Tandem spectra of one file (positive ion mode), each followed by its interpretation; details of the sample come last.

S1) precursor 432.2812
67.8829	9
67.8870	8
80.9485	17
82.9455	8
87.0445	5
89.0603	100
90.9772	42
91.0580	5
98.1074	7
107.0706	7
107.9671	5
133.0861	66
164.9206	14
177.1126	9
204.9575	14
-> [M+NH4]+ of C18H38O10; probably Nonaethylene glycol, OCCOCCOCCOCCOCCOCCOCCOCCOCCO or a near isomer. Likely class: Organooxygen compounds. Retention time: 1212 s.
Possible structures for C18H38O10 [M+NH4]+ (probability): Nonaethylene glycol, OCCOCCOCCOCCOCCOCCOCCOCCOCCO, p=41% | not listed, p=59%
Annotated peaks: m/z 87.0445 C4H7O2+ | m/z 89.0603 C4H9O2+ | m/z 107.0706 C4H11O3+ | m/z 133.0861 C6H13O3+ | m/z 177.1126 C8H17O4+

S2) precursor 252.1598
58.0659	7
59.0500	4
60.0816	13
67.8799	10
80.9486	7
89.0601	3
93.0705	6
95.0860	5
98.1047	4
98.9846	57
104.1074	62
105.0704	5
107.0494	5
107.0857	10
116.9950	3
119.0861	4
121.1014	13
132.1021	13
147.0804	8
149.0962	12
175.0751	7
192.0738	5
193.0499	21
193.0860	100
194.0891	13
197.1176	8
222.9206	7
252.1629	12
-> Neutral losses: C3H9N to 193.0860. Low-mass fragments fit 121.1014 C9H13+, 107.0857 C8H11+, 105.0704 C8H9+, 104.1074 C5H14NO+, 95.0860 C7H11+, 93.0705 C7H9+, 60.0816 C3H10N+, 58.0659 C3H8N+. No confident formula. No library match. Retention time: 1211 s.

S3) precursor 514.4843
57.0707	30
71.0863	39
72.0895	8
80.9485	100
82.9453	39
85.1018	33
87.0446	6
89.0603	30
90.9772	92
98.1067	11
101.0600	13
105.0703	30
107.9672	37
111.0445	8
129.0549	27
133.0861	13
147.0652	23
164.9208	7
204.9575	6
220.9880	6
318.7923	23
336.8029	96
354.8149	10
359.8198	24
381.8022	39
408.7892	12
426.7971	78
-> Low-mass fragments fit 129.0549 C6H9O3+, 111.0445 C6H7O2+, 105.0703 C8H9+, 101.0600 C5H9O2+, 89.0603 C4H9O2+, 87.0446 C4H7O2+, 85.1018 C6H13+, 71.0863 C5H11+, 57.0707 C4H9+. No confident formula. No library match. Retention time: 1211 s.

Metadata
Species: Mus musculus
Instrument: Q Exactive Plus
Study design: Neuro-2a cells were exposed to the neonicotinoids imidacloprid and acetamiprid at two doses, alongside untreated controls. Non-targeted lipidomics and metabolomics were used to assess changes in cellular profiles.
Treatment: untreated control
Strain: Neuro-2a
Material: cells
Dose: 0
Study: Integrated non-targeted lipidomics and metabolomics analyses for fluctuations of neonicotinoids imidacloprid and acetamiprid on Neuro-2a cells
